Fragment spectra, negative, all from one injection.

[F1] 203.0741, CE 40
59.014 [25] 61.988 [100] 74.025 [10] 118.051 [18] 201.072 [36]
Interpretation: Fragments with one fitting formula: 59.014 C2H3O2-. Formula: undetermined. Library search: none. The spectrum may be mixed. RT = 4.2 min

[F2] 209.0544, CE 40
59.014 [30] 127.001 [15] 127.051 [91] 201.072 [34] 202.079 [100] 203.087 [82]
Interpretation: Fragments with one fitting formula: 127.051 C5H7N2O2-, 59.014 C2H3O2-. Formula: undetermined. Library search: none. The spectrum may be mixed. RT = 4.2 min

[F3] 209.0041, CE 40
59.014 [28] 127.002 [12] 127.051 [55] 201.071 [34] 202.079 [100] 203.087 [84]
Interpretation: Formula: undetermined. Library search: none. RT = 4.3 min

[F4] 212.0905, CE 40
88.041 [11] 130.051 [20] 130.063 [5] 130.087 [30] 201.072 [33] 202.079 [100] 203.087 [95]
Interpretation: Main product ions: 130.087 C6H12NO2-, 130.051 C5H8NO3-. Tentative composition C10H14NO4-. Some main peaks are unassigned, so the spectrum may be mixed. RT = 4.3 min

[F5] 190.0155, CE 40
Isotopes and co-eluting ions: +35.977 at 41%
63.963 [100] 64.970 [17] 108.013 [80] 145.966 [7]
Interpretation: Tentative composition C4H7F3NO2S-. Confidence 0.57. RT = 4.3 min.
Chance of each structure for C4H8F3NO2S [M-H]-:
0.11 2,2,2-trifluoro-N,N-dimethylethanesulfonamide, CN(C)S(=O)(=O)CC(F)(F)F
0.07 CN(C)S(=O)(=O)C(F)C(F)F (in silico)
0.82 none of these

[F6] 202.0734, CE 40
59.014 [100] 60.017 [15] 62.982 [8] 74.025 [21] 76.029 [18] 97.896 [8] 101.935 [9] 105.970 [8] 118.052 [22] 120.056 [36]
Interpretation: Fragments with one fitting formula: 74.025 C2H4NO2-, 59.014 C2H3O2-. Formula: undetermined. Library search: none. The spectrum may be mixed. RT = 4.3 min

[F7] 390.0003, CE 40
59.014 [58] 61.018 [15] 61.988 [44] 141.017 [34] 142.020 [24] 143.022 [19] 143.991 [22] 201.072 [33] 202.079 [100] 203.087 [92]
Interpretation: Probably not a sample metabolite as such: salt cluster ion, C8H12NO11Na4-. Confidence 0.96. RT = 4.3 min

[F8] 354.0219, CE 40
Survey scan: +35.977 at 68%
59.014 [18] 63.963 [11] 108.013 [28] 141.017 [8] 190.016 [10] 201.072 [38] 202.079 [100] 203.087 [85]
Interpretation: Fragments with one fitting formula: 59.014 C2H3O2-. Formula candidates: C16H15Cl2NO2P- 0.15. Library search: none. RT = 4.3 min

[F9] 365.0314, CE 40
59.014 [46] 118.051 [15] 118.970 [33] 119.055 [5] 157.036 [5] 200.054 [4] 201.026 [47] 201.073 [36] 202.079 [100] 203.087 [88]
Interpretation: Fragments with one fitting formula: 118.051 C4H8NO3-, 59.014 C2H3O2-. Formula: undetermined. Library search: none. RT = 4.3 min

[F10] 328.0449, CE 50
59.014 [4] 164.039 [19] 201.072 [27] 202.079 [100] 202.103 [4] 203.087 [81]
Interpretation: Formula candidates: C17H11FNO3S- 0.12. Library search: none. RT = 4.4 min

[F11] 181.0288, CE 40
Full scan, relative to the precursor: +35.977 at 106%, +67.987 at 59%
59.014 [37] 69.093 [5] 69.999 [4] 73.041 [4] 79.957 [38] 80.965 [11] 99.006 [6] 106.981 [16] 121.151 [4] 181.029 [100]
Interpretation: Likely 2-[(2-aminoacetyl)amino]ethanesulfonic acid, NCC(=O)NCCS(=O)(=O)O (C4H10N2O4S, [M-H]-). Confidence 0.72. RT = 4.4 min.
Chance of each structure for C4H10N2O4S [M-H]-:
0.72 2-[(2-aminoacetyl)amino]ethanesulfonic acid, NCC(=O)NCCS(=O)(=O)O
0.28 none of these

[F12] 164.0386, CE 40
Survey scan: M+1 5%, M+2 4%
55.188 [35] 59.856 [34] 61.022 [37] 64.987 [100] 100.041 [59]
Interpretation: Likely formula C5H11NO3S ([M-H]-, ion C5H10NO3S-). Some main peaks are unassigned, so the spectrum may be mixed. RT = 4.4 min

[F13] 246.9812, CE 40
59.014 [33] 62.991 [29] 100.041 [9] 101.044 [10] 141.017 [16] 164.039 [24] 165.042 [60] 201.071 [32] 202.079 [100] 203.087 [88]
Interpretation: Formula: undetermined. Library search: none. The spectrum may be mixed. RT = 4.4 min

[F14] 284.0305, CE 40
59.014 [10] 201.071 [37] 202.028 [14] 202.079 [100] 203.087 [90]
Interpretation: Formula candidates: C16H11ClNS- 0.73. The first would be C16H12ClNS as [M-H]-. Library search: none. RT = 4.4 min

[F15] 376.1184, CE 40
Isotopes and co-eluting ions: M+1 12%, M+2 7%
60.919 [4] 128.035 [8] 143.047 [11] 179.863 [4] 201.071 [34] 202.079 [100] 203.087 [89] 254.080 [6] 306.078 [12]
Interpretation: Formula candidates: C14H22N3O7S- 0.75; C22H18NO5- 0.24. The first would be C14H23N3O7S as [M-H]-. Assuming C14H22N3O7S-: main product ions: 143.047 C5H7N2O3-, 128.035 C5H6NO3-. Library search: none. RT = 4.5 min

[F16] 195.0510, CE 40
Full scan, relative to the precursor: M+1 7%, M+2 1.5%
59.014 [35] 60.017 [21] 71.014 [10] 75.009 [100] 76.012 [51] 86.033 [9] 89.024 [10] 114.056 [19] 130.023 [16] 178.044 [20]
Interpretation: Fragment formulas: 89.024 C3H5O3-, 75.009 C2H3O3-, 71.014 C3H3O2-, 59.014 C2H3O2-. [M-H]- of C6H12O7; a weak lead is Gluconic acid, O=C(O)C(O)C(O)C(O)C(O)CO or something close to it. Likely class: Organooxygen compounds. Confidence 0.64. RT = 4.5 min.
Chance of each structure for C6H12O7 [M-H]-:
0.48 Gluconic acid, O=C(O)C(O)C(O)C(O)C(O)CO
0.05 2-hydroperoxy-3,4,5,6-tetrahydroxyhexanal, O=CC(OO)C(O)C(O)C(O)CO
0.05 6-(hydroxymethyl)oxane-2,2,3,4,5-pentol, OCC1OC(O)(O)C(O)C(O)C1O
0.04 6-(hydroxymethyl)oxane-2,3,3,4,5-pentol, OCC1OC(O)C(O)(O)C(O)C1O
0.38 none of these

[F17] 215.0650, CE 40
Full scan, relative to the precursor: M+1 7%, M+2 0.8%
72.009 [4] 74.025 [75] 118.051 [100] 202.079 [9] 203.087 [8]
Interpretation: Fragments with one fitting formula: 118.051 C4H8NO3-, 74.025 C2H4NO2-. Formula: undetermined. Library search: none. RT = 4.5 min

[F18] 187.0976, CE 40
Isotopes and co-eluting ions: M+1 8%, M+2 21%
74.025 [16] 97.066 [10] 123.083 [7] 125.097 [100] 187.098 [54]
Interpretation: Likely Azelaic acid, O=C(O)CCCCCCCC(=O)O or a close isomer (C9H16O4, [M-H]-). Likely class: Fatty Acyls. Confidence 0.75. RT = 4.5 min.
Chance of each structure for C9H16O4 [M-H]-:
0.45 Azelaic acid, O=C(O)CCCCCCCC(=O)O
0.55 none of these

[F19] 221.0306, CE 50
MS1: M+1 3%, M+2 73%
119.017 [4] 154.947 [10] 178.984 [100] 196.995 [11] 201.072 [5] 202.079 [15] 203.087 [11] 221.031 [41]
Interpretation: Neutral losses: C3H6 to 178.984. Formula candidates: C7H9O8- 0.46; C8H13O3S2- 0.20. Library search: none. RT = 4.5 min

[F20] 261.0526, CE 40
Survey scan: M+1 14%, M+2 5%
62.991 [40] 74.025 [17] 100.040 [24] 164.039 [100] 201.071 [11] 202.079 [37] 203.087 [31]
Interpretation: Fragments with one fitting formula: 74.025 C2H4NO2-. Formula: undetermined. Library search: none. RT = 4.5 min

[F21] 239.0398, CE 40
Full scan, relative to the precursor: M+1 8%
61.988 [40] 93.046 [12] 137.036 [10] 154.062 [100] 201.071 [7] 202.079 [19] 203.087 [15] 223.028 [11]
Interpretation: Formula: undetermined. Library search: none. RT = 4.5 min

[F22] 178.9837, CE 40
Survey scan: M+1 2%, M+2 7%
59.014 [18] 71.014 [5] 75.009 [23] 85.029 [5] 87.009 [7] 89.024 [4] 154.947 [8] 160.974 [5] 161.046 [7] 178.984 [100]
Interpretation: Neutral losses: H2O to 160.974. Fragments with one fitting formula: 75.009 C2H3O3-. Formula: undetermined. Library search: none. RT = 4.5 min

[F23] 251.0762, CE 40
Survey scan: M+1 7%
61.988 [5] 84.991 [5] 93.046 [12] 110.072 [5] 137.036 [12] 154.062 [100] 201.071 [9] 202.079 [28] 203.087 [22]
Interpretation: Fragments with one fitting formula: 154.062 C6H8N3O2-, 93.046 C5H5N2-. Formula: undetermined. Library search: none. RT = 4.5 min

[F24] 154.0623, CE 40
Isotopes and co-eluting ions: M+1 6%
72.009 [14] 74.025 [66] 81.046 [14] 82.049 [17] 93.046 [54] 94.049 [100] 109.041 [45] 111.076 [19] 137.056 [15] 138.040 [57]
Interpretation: Neutral losses: CH3NO to 109.041. Composition C6H8N3O2-; not identified further. A better scan would help confirm this. Some main peaks are unassigned, so the spectrum may be mixed. RT = 4.5 min

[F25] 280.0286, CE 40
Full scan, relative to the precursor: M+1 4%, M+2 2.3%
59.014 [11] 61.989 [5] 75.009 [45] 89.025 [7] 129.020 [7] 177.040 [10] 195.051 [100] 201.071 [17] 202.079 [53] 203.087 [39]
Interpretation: Fragments with one fitting formula: 129.020 C5H5O4-, 89.025 C3H5O3-, 75.009 C2H3O3-, 59.014 C2H3O2-. Formula: undetermined. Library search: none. RT = 4.6 min

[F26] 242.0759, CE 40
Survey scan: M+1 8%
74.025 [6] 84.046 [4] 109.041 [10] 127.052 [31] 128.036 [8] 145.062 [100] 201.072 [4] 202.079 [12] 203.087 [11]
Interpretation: Fragments with one fitting formula: 145.062 C5H9N2O3-, 128.036 C5H6NO3-, 127.052 C5H7N2O2-, 74.025 C2H4NO2-. Formula: undetermined. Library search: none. RT = 4.6 min

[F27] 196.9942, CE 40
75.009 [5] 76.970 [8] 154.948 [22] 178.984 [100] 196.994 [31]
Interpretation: Neutral losses: H2O to 178.984, C3H6 to 154.948. Formula candidates: C5H9O4S2- 0.62. The first would be C5H10O4S2 as [M-H]-. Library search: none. RT = 4.6 min

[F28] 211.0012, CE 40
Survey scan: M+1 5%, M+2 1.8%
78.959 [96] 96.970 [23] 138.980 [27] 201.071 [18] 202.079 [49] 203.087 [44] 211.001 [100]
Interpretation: Neutral losses: C5H8O4 to 78.959. Assigned ions: 138.980 C2H4O5P-, 78.959 O3P-. Likely formula C5H9O7P ([M-H]-, ion C5H8O7P-). Confidence 0.85. RT = 4.6 min.
Chance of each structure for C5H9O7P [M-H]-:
0.35 O=P1(O)OC2OCC(O)C(O)C2O1
0.17 O=P1(O)OC2OC(CO)C(O)C2O1
0.07 O=P1(O)OCC2OC(O1)C(O)C2O
0.41 none of these

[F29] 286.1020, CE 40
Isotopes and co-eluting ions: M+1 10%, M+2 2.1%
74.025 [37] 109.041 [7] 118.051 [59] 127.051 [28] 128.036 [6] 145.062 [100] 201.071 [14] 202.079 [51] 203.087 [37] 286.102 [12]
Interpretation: Fragments with one fitting formula: 145.062 C5H9N2O3-, 128.036 C5H6NO3-, 127.051 C5H7N2O2-, 118.051 C4H8NO3-, 109.041 C5H5N2O-, 74.025 C2H4NO2-. Formula: undetermined. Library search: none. RT = 4.6 min

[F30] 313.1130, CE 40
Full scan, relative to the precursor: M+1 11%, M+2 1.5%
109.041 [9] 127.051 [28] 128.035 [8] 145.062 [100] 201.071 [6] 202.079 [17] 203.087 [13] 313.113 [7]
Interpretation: Fragments with one fitting formula: 145.062 C5H9N2O3-, 128.035 C5H6NO3-, 127.051 C5H7N2O2-, 109.041 C5H5N2O-. Formula: undetermined. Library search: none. RT = 4.6 min

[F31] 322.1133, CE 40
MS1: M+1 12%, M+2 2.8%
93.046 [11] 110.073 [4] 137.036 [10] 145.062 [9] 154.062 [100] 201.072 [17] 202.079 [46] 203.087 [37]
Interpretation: Fragments with one fitting formula: 154.062 C6H8N3O2-, 145.062 C5H9N2O3-, 93.046 C5H5N2-. Formula: undetermined. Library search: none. RT = 4.6 min

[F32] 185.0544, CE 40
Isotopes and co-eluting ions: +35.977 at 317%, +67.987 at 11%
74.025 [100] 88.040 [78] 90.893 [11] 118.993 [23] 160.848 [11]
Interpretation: Fragments with one fitting formula: 88.040 C3H6NO2-, 74.025 C2H4NO2-. Formula: undetermined. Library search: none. RT = 4.6 min

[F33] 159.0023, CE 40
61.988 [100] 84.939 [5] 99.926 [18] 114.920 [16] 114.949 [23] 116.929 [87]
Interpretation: Likely inorganic or metal-containing ion. Confidence 0.80. The spectrum may be mixed. RT = 4.6 min

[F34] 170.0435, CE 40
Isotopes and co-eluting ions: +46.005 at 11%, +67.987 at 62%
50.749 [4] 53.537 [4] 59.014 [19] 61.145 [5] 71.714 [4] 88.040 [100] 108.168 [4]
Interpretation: Composition C5H9NNaO4-; not identified further. Another ion of the same compound would help confirm this. Confidence 0.92. RT = 4.6 min

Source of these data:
Instrument: Thermo Orbitrap Exploris 120
This injection: run type: pooled QC; chromatography: HILIC; Atlantis Premier BEH Z-HILIC Column (2.1 × 100 mm, 1.7 μm); material: Tumor cells
Project: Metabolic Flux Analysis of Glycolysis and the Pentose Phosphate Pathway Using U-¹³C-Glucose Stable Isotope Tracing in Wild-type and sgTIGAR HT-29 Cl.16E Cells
